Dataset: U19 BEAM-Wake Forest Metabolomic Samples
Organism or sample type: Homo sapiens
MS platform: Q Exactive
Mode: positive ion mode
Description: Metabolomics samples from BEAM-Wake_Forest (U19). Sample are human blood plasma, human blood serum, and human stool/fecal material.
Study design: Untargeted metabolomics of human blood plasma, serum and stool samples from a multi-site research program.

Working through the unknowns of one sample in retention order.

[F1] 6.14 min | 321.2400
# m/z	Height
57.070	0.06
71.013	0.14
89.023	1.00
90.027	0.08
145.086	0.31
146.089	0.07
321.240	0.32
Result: C18H34NaO3+; most likely C18H34O3 as [M+Na]+. No structure assigned. Class: Fatty Acyls. This ion alone may not settle the call. (p = 0.78).
Peaks:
  57.070 = C4H9+
  71.013 = C3H3O2+
  89.023 = C3H5O3+
  145.086 = C7H13O3+
  321.240 = C18H34NaO3+ (precursor)

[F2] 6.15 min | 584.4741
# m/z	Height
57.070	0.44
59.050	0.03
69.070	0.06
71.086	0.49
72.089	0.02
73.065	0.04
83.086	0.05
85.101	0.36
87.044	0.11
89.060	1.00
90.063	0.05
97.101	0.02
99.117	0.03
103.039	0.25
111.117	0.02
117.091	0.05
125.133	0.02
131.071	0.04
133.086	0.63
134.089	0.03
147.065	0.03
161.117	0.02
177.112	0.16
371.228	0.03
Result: [M+NH4]+ of C30H62O9; a weak lead is CCCCCCCCCCCCCCOCCOCCOCCOCCOCCOCCOCCOCCO or something close to it. Class: Organooxygen compounds. (p = 0.51).
Chance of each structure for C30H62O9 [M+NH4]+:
  CCCCCCCCCCCCCCOCCOCCOCCOCCOCCOCCOCCOCCO: 0.51
  other: 0.49
Peaks:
  57.070 = C4H9+
  69.070 = C5H9+
  71.086 = C5H11+
  73.065 = C4H9O+
  83.086 = C6H11+
  85.101 = C6H13+
  87.044 = C4H7O2+
  89.060 = C4H9O2+
  103.039 = C4H7O3+
  117.091 = C6H13O2+
  131.071 = C6H11O3+
  133.086 = C6H13O3+
  177.112 = C8H17O4+

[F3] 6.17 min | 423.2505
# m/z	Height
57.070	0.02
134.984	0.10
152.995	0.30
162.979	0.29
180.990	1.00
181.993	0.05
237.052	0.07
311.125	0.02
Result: [M+H]+ of C20H39O7P; best candidate, uncertain: dibutyl 2-dibutoxyphosphorylbutanedioate, CCCCOC(=O)CC(C(=O)OCCCC)P(=O)(OCCCC)OCCCC. Class: Organic phosphonic acids and derivatives. (p = 0.64).
Chance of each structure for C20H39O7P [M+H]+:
  dibutyl 2-dibutoxyphosphorylbutanedioate, CCCCOC(=O)CC(C(=O)OCCCC)P(=O)(OCCCC)OCCCC: 0.64
  other: 0.36
Peaks:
  134.984 = C3H4O4P+
  152.995 = C3H6O5P+
  162.979 = C4H4O5P+
  180.990 = C4H6O6P+
  237.052 = C8H14O6P+

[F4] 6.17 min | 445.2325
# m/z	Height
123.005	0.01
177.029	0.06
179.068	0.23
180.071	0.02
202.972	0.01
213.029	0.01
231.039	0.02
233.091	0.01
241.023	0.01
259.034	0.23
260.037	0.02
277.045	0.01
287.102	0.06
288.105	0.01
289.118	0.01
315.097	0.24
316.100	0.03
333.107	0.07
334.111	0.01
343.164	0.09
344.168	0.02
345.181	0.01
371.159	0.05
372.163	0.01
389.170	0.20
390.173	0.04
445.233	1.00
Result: [M+Na]+ of C20H39O7P; best candidate, uncertain: dibutyl 2-dibutoxyphosphorylbutanedioate, CCCCOC(=O)CC(C(=O)OCCCC)P(=O)(OCCCC)OCCCC. Class: Organic phosphonic acids and derivatives. (p = 0.54).
Chance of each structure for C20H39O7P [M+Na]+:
  dibutyl 2-dibutoxyphosphorylbutanedioate, CCCCOC(=O)CC(C(=O)OCCCC)P(=O)(OCCCC)OCCCC: 0.54
  CC(C)COC(=O)CC(C(=O)OCC(C)C)P(=O)(OCC(C)C)OCC(C)C (in silico): 0.06
  other: 0.40
Peaks:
  123.005 = C4H4NaO3+
  177.029 = C4H11NaO4P+
  179.068 = C8H12NaO3+
  202.972 = C4H5NaO6P+
  231.039 = C7H13NaO5P+
  233.091 = C8H19NaO4P+
  259.034 = C8H13NaO6P+
  277.045 = C8H15NaO7P+
  287.102 = C11H21NaO5P+
  289.118 = C11H23NaO5P+
  315.097 = C12H21NaO6P+
  333.107 = C12H23NaO7P+
  343.164 = C15H29NaO5P+
  345.181 = C15H31NaO5P+
  371.159 = C16H29NaO6P+
  389.170 = C16H31NaO7P+
  445.233 = C20H39NaO7P+ (precursor)

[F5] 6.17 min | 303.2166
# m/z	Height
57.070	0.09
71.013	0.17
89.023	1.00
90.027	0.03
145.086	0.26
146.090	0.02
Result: [M+H]+ of C16H30O5; best candidate, uncertain: dibutyl 2-butoxybutanedioate, CCCCOC(=O)CC(OCCCC)C(=O)OCCCC. (p = 0.60).
Chance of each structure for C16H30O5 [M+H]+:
  dibutyl 2-butoxybutanedioate, CCCCOC(=O)CC(OCCCC)C(=O)OCCCC: 0.60
  bis(2-methylpropyl) 2-(2-methylpropoxy)butanedioate, CC(C)COC(=O)CC(OCC(C)C)C(=O)OCC(C)C: 0.09
  other: 0.31
Peaks:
  57.070 = C4H9+
  71.013 = C3H3O2+
  89.023 = C3H5O3+
  145.086 = C7H13O3+

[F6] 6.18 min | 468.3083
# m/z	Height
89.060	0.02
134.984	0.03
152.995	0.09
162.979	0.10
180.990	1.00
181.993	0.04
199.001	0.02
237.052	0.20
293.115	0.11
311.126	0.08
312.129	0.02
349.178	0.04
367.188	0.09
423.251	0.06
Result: C22H47NO7P+; most likely C22H43O7P as [M+NH4]+. No structure assigned. (p = 0.74).
Peaks:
  152.995 = C3H6O5P+
  162.979 = C4H4O5P+
  180.990 = C4H6O6P+
  237.052 = C8H14O6P+
  311.126 = C12H24O7P+
  367.188 = C16H32O7P+
  423.251 = C20H40O7P+

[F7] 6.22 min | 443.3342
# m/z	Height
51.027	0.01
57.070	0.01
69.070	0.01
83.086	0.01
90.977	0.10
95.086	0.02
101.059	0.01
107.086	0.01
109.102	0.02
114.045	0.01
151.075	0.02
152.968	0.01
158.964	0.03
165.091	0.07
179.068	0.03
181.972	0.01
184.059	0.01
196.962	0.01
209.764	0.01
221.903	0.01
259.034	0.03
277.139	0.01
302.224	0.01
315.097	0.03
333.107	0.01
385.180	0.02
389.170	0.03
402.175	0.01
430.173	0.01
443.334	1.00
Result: Best ion formula, uncertain: C23H48NaO6+. This ion alone may not settle the call.

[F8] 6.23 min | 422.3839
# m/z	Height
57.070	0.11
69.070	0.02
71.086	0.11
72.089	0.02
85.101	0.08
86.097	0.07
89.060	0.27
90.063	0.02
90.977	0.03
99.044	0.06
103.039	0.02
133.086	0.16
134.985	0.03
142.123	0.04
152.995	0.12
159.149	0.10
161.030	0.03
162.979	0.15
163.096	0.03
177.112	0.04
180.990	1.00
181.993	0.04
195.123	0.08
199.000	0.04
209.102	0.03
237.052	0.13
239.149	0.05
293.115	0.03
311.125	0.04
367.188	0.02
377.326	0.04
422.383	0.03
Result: Best ion formula, uncertain: C23H52NO5+. Much of the strong signal is not assigned to this ion.

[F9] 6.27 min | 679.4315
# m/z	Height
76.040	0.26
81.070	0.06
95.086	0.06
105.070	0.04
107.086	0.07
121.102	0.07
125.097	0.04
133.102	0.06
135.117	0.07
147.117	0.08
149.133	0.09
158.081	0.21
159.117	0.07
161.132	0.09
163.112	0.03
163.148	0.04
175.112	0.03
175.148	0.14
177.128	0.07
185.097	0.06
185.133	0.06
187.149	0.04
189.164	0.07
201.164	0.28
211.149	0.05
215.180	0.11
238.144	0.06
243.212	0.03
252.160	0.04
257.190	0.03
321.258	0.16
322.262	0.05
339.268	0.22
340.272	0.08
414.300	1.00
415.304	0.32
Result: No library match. No formula scored well. Fragments with one fitting formula: 161.132 C12H17+, 159.117 C12H15+, 158.081 C7H12NO3+, 149.133 C11H17+, 147.117 C11H15+, 135.117 C10H15+, 133.102 C10H13+, 121.102 C9H13+, 107.086 C8H11+, 95.086 C7H11+, 81.070 C6H9+, 76.040 C2H6NO2+.

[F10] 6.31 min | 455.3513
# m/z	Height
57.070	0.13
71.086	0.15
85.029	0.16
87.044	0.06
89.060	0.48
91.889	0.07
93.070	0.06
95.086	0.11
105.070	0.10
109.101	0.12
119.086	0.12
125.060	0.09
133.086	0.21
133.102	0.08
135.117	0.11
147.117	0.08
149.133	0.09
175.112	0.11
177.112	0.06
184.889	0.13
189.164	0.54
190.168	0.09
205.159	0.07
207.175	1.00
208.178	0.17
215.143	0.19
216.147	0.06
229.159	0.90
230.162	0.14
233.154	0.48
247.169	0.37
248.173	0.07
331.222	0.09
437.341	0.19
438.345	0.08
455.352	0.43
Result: Best ion formula, uncertain: C30H47O3+. (p = 0.76).
Chance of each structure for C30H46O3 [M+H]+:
  Abruslactone A, CC12CC(OC1=O)C1(C)CCC3(C)C(=CCC4C5(C)CCC(O)C(C)(C)C5CCC43C)C1C2: 0.14
  other: 0.86
Peaks:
  57.070 = C4H9+
  71.086 = C5H11+
  85.029 = C4H5O2+
  87.044 = C4H7O2+
  93.070 = C7H9+
  95.086 = C7H11+
  105.070 = C8H9+
  109.101 = C8H13+
  119.086 = C9H11+
  125.060 = C7H9O2+
  133.102 = C10H13+
  135.117 = C10H15+
  147.117 = C11H15+
  149.133 = C11H17+
  175.112 = C12H15O+
  189.164 = C14H21+
  205.159 = C14H21O+
  207.175 = C14H23O+
  215.143 = C15H19O+
  229.159 = C16H21O+
  233.154 = C15H21O2+
  247.169 = C16H23O2+
  437.341 = C30H45O2+
  455.352 = C30H47O3+ (precursor)

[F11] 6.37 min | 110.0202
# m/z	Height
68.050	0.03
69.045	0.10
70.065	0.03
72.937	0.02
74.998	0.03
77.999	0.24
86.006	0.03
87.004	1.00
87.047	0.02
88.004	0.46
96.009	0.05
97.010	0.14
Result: Likely magnesium adduct ion: MgC2H4N3O+. This scan alone may not settle the call. (p = 0.89)

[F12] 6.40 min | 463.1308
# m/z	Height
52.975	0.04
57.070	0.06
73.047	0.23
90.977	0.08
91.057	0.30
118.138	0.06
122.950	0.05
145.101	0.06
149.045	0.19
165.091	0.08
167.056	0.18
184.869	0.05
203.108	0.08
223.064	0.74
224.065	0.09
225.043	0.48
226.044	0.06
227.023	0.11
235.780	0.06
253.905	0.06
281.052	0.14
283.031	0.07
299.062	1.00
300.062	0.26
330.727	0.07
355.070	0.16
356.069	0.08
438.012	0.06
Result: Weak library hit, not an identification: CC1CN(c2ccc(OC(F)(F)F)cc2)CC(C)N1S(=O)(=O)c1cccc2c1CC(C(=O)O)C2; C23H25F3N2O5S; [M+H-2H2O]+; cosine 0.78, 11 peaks. No formula scored well. Fragments with one fitting formula: 149.045 C5H9O5+, 145.101 C11H13+, 57.070 C4H9+.

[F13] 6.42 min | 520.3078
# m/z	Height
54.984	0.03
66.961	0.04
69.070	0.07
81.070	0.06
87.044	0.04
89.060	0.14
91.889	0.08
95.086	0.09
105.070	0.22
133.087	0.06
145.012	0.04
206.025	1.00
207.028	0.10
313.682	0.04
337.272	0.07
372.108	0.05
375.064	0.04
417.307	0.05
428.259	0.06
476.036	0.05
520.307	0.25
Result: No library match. No formula scored well. Fragments with one fitting formula: 105.070 C8H9+, 95.086 C7H11+, 89.060 C4H9O2+, 81.070 C6H9+, 69.070 C5H9+.

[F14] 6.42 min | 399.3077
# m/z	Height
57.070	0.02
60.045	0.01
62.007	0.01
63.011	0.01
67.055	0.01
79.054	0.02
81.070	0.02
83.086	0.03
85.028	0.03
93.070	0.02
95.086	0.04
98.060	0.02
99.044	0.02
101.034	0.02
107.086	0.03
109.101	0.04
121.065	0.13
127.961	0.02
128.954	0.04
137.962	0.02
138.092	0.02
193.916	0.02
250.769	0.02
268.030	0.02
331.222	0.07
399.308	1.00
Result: C21H44NaO5+; most likely C21H44O5 as [M+Na]+. No structure assigned. Class: Organooxygen compounds. This ion alone may not settle the call. (p = 0.83).
Peaks:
  57.070 = C4H9+
  67.055 = C5H7+
  79.054 = C6H7+
  81.070 = C6H9+
  83.086 = C6H11+
  85.028 = C4H5O2+
  93.070 = C7H9+
  95.086 = C7H11+
  99.044 = C5H7O2+
  107.086 = C8H11+
  109.101 = C8H13+
  121.065 = C8H9O+
  399.308 = C21H44NaO5+ (precursor)

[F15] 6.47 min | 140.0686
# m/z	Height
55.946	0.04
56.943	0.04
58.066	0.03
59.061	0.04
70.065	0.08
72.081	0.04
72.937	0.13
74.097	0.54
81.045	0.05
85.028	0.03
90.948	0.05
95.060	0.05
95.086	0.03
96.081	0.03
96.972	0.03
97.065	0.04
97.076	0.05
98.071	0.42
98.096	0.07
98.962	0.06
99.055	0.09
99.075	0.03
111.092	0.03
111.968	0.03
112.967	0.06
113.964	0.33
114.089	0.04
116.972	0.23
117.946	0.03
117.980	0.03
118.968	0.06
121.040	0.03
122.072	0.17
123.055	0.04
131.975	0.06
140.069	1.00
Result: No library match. No formula scored well. Fragments with one fitting formula: 99.055 C4H7N2O+, 98.071 C4H8N3+, 95.060 C5H7N2+, 81.045 C4H5N2+, 72.081 C4H10N+, 70.065 C4H8N+, 59.061 C2H7N2+, 58.066 C3H8N+.

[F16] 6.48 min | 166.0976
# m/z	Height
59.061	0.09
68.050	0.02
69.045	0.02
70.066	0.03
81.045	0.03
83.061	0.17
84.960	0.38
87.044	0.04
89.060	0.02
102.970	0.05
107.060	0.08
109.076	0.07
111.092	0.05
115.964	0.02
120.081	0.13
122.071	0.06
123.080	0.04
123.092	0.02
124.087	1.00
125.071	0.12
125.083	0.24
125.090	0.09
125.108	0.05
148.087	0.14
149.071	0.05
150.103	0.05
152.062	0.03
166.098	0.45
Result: C8H12N3O+; most likely C8H11N3O as [M+H]+. No structure assigned. (p = 0.86).
Chance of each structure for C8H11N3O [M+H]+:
  N-(2,5-dimethylpyrimidin-4-yl)acetamide, CC(=O)Nc1nc(C)ncc1C (in silico): 0.09
  CC(=O)Nc1cnc(C)nc1C (in silico): 0.04
  CC(=O)Nc1nc(C)cnc1C (in silico): 0.04
  other: 0.83
Peaks:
  59.061 = C2H7N2+
  83.061 = C4H7N2+
  107.060 = C6H7N2+
  109.076 = C6H9N2+
  111.092 = C6H11N2+
  122.071 = C6H8N3+
  124.087 = C6H10N3+
  125.071 = C6H9N2O+
  148.087 = C8H10N3+
  149.071 = C8H9N2O+
  166.098 = C8H12N3O+ (precursor)
